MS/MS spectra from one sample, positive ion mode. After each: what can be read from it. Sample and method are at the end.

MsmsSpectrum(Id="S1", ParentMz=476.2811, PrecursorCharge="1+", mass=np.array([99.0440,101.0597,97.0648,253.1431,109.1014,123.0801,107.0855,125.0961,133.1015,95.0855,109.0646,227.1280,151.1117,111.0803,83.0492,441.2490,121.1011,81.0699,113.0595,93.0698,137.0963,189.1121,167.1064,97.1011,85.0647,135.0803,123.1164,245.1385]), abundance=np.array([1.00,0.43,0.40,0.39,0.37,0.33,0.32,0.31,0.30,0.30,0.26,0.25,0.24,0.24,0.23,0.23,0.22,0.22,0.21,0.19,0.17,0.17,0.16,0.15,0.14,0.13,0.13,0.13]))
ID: Low-mass fragments fit 151.1117 C10H15O+, 137.0963 C9H13O+, 135.0803 C9H11O+, 133.1015 C10H13+, 125.0961 C8H13O+, 123.1164 C9H15+, 113.0595 C6H9O2+, 111.0803 C7H11O+, 109.1014 C8H13+, 109.0646 C7H9O+, 107.0855 C8H11+, 101.0597 C5H9O2+, 99.0440 C5H7O2+, 97.1011 C7H13+, 97.0648 C6H9O+, 95.0855 C7H11+, 93.0698 C7H9+, 85.0647 C5H9O+, 83.0492 C5H7O+, 81.0699 C6H9+. Tentative formulas, best first: C30H38NO4+ (96% of fragment height). It comes off at 283 s.

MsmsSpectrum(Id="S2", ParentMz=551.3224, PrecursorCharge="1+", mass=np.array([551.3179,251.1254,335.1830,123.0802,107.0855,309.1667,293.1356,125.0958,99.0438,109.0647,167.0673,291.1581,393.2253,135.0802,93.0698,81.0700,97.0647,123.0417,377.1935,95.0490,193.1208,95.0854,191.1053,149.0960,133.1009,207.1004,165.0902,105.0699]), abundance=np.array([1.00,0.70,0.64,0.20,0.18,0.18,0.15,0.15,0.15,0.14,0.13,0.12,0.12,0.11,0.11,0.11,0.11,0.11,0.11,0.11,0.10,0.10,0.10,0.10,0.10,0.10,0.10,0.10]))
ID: Low-mass fragments fit 149.0960 C10H13O+, 135.0802 C9H11O+, 133.1009 C10H13+, 125.0958 C8H13O+, 109.0647 C7H9O+, 107.0855 C8H11+, 105.0699 C8H9+, 99.0438 C5H7O2+, 97.0647 C6H9O+, 95.0854 C7H11+, 95.0490 C6H7O+, 93.0698 C7H9+, 81.0700 C6H9+. It comes off at 283 s.

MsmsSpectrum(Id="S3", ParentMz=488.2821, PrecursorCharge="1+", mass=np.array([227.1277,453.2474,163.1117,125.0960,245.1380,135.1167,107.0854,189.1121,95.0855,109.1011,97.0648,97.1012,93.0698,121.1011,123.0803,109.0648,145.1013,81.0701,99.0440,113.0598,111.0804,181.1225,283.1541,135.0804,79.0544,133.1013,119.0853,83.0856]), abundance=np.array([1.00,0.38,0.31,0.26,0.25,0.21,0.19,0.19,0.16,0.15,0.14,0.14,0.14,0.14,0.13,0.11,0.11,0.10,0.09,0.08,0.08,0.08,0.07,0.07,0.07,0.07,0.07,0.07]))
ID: Low-mass fragments fit 163.1117 C11H15O+, 145.1013 C11H13+, 135.1167 C10H15+, 135.0804 C9H11O+, 133.1013 C10H13+, 125.0960 C8H13O+, 119.0853 C9H11+, 113.0598 C6H9O2+, 111.0804 C7H11O+, 109.1011 C8H13+, 109.0648 C7H9O+, 107.0854 C8H11+, 99.0440 C5H7O2+, 97.1012 C7H13+, 97.0648 C6H9O+, 95.0855 C7H11+, 93.0698 C7H9+, 83.0856 C6H11+, 81.0701 C6H9+, 79.0544 C6H7+. Tentative formulas, best first: C28H42NO4S+ (94% of fragment height). It comes off at 286 s.

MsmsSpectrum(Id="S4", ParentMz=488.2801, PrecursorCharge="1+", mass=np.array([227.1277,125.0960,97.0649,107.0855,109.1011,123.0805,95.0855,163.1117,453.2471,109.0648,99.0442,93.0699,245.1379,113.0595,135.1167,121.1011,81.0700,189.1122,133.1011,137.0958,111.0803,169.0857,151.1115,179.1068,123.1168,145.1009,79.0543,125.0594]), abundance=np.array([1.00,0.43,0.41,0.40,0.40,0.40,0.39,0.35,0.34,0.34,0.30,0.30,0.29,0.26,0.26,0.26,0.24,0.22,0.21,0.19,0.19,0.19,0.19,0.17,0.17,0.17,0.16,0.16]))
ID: Tentative formulas, best first: C31H38NO4+ (90% of fragment height). If right, neutral C31H37NO4, [M+H]+. Assuming C31H38NO4+: fragments: 227.1277 C12H19O4+, 189.1122 C9H17O4+, 179.1068 C11H15O2+, 169.0857 C9H13O3+, 163.1117 C11H15O+, 151.1115 C10H15O+, 145.1009 C11H13+, 137.0958 C9H13O+, 135.1167 C10H15+, 133.1011 C10H13+, 125.0960 C8H13O+, 125.0594 C7H9O2+, 123.1168 C9H15+, 113.0595 C6H9O2+, 111.0803 C7H11O+, 109.1011 C8H13+, 109.0648 C7H9O+, 107.0855 C8H11+, 99.0442 C5H7O2+, 97.0649 C6H9O+, 95.0855 C7H11+, 93.0699 C7H9+, 81.0700 C6H9+, 79.0543 C6H7+. It comes off at 286 s.

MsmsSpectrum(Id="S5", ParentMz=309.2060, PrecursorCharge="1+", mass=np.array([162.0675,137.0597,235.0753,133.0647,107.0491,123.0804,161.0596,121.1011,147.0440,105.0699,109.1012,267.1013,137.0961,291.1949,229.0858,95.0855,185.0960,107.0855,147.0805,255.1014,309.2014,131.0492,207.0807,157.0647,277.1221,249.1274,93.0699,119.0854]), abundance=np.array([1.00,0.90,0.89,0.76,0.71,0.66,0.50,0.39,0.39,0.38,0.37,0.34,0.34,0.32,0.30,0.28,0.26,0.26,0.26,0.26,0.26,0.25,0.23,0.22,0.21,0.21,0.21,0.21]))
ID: Tentative composition C18H29O4+. It comes off at 287 s.
Peaks:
  291.1949: C18H27O3+
  162.0675: C10H10O2+•
  161.0596: C10H9O2+
  157.0647: C11H9O+
  147.0805: C10H11O+
  147.0440: C9H7O2+
  137.0961: C9H13O+
  137.0597: C8H9O2+
  133.0647: C9H9O+
  131.0492: C9H7O+
  119.0854: C9H11+
  109.1012: C8H13+
  107.0855: C8H11+
  107.0491: C7H7O+
  105.0699: C8H9+
  95.0855: C7H11+
  93.0699: C7H9+

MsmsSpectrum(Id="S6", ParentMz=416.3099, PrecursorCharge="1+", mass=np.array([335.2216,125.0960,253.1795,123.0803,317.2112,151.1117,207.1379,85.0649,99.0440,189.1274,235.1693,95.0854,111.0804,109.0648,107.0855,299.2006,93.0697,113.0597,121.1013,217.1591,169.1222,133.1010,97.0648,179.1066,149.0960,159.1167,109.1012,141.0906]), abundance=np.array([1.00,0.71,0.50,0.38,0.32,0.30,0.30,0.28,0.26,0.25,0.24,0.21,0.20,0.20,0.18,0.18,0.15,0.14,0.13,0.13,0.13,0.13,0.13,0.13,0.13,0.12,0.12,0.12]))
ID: Low-mass fragments fit 169.1222 C10H17O2+, 159.1167 C12H15+, 151.1117 C10H15O+, 149.0960 C10H13O+, 133.1010 C10H13+, 125.0960 C8H13O+, 113.0597 C6H9O2+, 111.0804 C7H11O+, 109.1012 C8H13+, 109.0648 C7H9O+, 107.0855 C8H11+, 99.0440 C5H7O2+, 97.0648 C6H9O+, 95.0854 C7H11+, 93.0697 C7H9+, 85.0649 C5H9O+. It comes off at 289 s.

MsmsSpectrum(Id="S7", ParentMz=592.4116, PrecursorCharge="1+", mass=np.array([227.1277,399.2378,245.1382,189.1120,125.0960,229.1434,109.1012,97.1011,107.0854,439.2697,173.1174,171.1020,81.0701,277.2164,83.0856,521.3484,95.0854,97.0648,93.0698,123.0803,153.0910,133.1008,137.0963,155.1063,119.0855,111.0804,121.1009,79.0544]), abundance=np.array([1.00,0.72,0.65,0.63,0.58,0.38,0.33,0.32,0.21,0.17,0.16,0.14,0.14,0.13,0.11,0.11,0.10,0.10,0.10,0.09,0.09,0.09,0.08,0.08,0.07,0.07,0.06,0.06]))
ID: Low-mass fragments fit 173.1174 C9H17O3+, 171.1020 C9H15O3+, 155.1063 C9H15O2+, 137.0963 C9H13O+, 133.1008 C10H13+, 125.0960 C8H13O+, 119.0855 C9H11+, 111.0804 C7H11O+, 109.1012 C8H13+, 107.0854 C8H11+, 97.1011 C7H13+, 97.0648 C6H9O+, 95.0854 C7H11+, 93.0698 C7H9+, 83.0856 C6H11+, 81.0701 C6H9+, 79.0544 C6H7+. It comes off at 290 s.

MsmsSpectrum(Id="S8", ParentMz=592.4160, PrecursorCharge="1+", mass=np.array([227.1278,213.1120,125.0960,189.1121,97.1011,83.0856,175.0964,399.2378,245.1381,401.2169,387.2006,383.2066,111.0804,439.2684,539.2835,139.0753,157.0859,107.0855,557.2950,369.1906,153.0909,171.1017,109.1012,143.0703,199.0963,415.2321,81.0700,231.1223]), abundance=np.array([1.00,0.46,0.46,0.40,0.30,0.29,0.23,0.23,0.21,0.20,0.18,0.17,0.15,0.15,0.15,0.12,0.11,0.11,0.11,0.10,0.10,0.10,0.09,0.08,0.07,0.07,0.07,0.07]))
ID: Low-mass fragments fit 171.1017 C9H15O3+, 157.0859 C8H13O3+, 143.0703 C7H11O3+, 125.0960 C8H13O+, 111.0804 C7H11O+, 109.1012 C8H13+, 107.0855 C8H11+, 97.1011 C7H13+, 83.0856 C6H11+, 81.0700 C6H9+. It comes off at 291 s.

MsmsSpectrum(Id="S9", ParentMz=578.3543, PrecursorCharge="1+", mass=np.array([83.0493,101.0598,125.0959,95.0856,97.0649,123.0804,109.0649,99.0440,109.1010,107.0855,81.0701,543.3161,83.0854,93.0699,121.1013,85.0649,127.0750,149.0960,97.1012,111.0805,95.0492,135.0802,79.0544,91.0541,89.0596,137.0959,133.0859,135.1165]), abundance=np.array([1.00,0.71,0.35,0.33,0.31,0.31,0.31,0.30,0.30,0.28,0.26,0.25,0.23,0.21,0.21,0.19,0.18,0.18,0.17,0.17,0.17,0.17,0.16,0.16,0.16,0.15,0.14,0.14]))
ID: Tentative composition C28H52NO11+. It comes off at 291 s.
Peaks:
  543.3161: C28H47O10+
  149.0960: C10H13O+
  137.0959: C9H13O+
  135.1165: C10H15+
  135.0802: C9H11O+
  133.0859: C6H13O3+
  127.0750: C7H11O2+
  125.0959: C8H13O+
  111.0805: C7H11O+
  109.1010: C8H13+
  109.0649: C7H9O+
  107.0855: C8H11+
  101.0598: C5H9O2+
  99.0440: C5H7O2+
  97.1012: C7H13+
  97.0649: C6H9O+
  95.0856: C7H11+
  95.0492: C6H7O+
  93.0699: C7H9+
  91.0541: C7H7+
  89.0596: C4H9O2+
  85.0649: C5H9O+
  83.0854: C6H11+
  83.0493: C5H7O+
  81.0701: C6H9+
  79.0544: C6H7+

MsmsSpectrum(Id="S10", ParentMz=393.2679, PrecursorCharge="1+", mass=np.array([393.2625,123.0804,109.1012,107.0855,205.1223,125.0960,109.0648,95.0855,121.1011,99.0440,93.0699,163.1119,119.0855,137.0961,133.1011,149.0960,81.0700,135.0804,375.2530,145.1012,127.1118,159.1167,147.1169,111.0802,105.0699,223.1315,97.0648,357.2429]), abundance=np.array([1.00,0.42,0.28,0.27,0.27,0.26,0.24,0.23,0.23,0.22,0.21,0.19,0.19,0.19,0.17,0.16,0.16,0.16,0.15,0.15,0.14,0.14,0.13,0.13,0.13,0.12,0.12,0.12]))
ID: Low-mass fragments fit 163.1119 C11H15O+, 159.1167 C12H15+, 149.0960 C10H13O+, 147.1169 C11H15+, 145.1012 C11H13+, 137.0961 C9H13O+, 135.0804 C9H11O+, 133.1011 C10H13+, 127.1118 C8H15O+, 125.0960 C8H13O+, 119.0855 C9H11+, 111.0802 C7H11O+, 109.1012 C8H13+, 109.0648 C7H9O+, 107.0855 C8H11+, 105.0699 C8H9+, 99.0440 C5H7O2+, 97.0648 C6H9O+, 95.0855 C7H11+, 93.0699 C7H9+, 81.0700 C6H9+. Tentative formulas, best first: C20H41O5S+ (96% of fragment height). It comes off at 292 s.

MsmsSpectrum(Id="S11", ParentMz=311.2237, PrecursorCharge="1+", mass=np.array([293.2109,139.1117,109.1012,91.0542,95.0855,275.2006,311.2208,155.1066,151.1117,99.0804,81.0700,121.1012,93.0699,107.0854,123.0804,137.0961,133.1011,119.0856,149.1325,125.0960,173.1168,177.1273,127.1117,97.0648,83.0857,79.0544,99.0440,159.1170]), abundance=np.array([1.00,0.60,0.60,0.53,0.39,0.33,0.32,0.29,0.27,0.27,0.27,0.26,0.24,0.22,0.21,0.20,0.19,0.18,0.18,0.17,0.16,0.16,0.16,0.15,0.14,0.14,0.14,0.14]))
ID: Low-mass fragments fit 149.1325 C11H17+, 133.1011 C10H13+, 119.0856 C9H11+, 109.1012 C8H13+, 107.0854 C8H11+, 99.0804 C6H11O+, 99.0440 C5H7O2+, 97.0648 C6H9O+, 95.0855 C7H11+, 93.0699 C7H9+, 91.0542 C7H7+, 83.0857 C6H11+, 81.0700 C6H9+, 79.0544 C6H7+. It comes off at 295 s.

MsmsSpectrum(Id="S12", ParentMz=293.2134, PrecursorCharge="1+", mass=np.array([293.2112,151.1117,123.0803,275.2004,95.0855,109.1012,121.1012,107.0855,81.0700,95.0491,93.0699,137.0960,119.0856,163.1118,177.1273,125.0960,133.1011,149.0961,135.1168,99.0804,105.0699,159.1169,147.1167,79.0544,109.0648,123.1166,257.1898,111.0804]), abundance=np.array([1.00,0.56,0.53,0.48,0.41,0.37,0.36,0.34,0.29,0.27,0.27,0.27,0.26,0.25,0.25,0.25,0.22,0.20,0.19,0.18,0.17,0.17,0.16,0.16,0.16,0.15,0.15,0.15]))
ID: Low-mass fragments fit 93.0699 C7H9+, 81.0700 C6H9+, 79.0544 C6H7+. It comes off at 295 s.

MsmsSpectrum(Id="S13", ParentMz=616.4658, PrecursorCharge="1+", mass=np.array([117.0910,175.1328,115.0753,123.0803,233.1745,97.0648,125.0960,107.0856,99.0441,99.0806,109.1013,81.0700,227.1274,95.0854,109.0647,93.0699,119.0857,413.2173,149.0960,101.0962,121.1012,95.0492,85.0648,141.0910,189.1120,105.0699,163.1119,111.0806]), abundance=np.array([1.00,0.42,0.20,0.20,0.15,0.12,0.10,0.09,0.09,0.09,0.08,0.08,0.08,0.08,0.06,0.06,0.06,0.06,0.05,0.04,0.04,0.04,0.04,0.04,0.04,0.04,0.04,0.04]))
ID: Tentatively PPG (10), CC(O)COC(C)COC(C)COC(C)COC(C)COC(C)COC(C)COC(C)COC(C)COC(C)CO (C30H62O11, [M+NH4]+). It comes off at 298 s.
Peaks:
  233.1745: C12H25O4+
  227.1274: C12H19O4+
  189.1120: C9H17O4+
  175.1328: C9H19O3+
  163.1119: C11H15O+
  149.0960: C10H13O+
  141.0910: C8H13O2+
  125.0960: C8H13O+
  119.0857: C9H11+
  117.0910: C6H13O2+
  115.0753: C6H11O2+
  111.0806: C7H11O+
  109.1013: C8H13+
  109.0647: C7H9O+
  107.0856: C8H11+
  105.0699: C8H9+
  101.0962: C6H13O+
  99.0806: C6H11O+
  99.0441: C5H7O2+
  97.0648: C6H9O+
  95.0854: C7H11+
  95.0492: C6H7O+
  93.0699: C7H9+
  85.0648: C5H9O+
  81.0700: C6H9+
Possible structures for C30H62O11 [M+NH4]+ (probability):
  PPG (10), CC(O)COC(C)COC(C)COC(C)COC(C)COC(C)COC(C)COC(C)COC(C)COC(C)CO: 68%
  CC(O)COC(C)COC(C)COC(C)COC(C)COCC(C)OCC(C)OCC(C)OCC(C)OCC(C)O: 7%
  none of these: 25%

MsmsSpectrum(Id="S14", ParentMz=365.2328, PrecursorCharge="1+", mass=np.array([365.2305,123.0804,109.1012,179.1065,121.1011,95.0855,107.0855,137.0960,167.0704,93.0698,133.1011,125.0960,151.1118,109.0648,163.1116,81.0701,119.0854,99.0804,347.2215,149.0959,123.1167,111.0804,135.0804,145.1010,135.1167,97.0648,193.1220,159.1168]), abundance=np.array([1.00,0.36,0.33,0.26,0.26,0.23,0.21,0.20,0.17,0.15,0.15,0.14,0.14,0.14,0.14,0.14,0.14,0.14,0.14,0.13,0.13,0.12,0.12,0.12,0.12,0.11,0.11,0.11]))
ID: The ion is C21H33O5+. This scan alone may not settle the call. It comes off at 300 s.
Peaks:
  365.2305: C21H33O5+ precursor
  347.2215: C21H31O4+
  193.1220: C12H17O2+
  179.1065: C11H15O2+
  167.0704: C9H11O3+
  163.1116: C11H15O+
  159.1168: C12H15+
  151.1118: C10H15O+
  149.0959: C10H13O+
  145.1010: C11H13+
  137.0960: C9H13O+
  135.1167: C10H15+
  135.0804: C9H11O+
  133.1011: C10H13+
  125.0960: C8H13O+
  123.1167: C9H15+
  119.0854: C9H11+
  111.0804: C7H11O+
  109.1012: C8H13+
  109.0648: C7H9O+
  107.0855: C8H11+
  99.0804: C6H11O+
  97.0648: C6H9O+
  95.0855: C7H11+
  93.0698: C7H9+
  81.0701: C6H9+

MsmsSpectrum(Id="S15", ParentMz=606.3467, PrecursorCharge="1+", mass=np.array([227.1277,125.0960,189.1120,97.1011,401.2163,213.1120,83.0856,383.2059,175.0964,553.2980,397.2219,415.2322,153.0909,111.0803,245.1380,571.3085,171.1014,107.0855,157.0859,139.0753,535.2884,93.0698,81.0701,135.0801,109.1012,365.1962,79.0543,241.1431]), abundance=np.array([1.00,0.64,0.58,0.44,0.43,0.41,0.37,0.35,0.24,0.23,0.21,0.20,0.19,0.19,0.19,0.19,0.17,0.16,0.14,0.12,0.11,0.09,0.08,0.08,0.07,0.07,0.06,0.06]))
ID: Tentative composition C29H52NO12+. It comes off at 303 s.
Peaks:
  535.2884: C29H43O9+
  415.2322: C21H35O8+
  401.2163: C20H33O8+
  397.2219: C21H33O7+
  383.2059: C20H31O7+
  245.1380: C12H21O5+
  241.1431: C13H21O4+
  227.1277: C12H19O4+
  213.1120: C11H17O4+
  189.1120: C9H17O4+
  175.0964: C8H15O4+
  171.1014: C9H15O3+
  157.0859: C8H13O3+
  153.0909: C9H13O2+
  139.0753: C8H11O2+
  135.0801: C9H11O+
  125.0960: C8H13O+
  111.0803: C7H11O+
  109.1012: C8H13+
  107.0855: C8H11+
  97.1011: C7H13+
  93.0698: C7H9+
  83.0856: C6H11+
  81.0701: C6H9+
  79.0543: C6H7+

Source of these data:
Study organism: Homo sapiens
MS platform: Q Exactive
Preparation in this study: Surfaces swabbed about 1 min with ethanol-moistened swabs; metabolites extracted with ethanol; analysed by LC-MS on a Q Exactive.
Material: surface swab
Extract: ethanol
Setting: house
Title: Homechem LCMS data
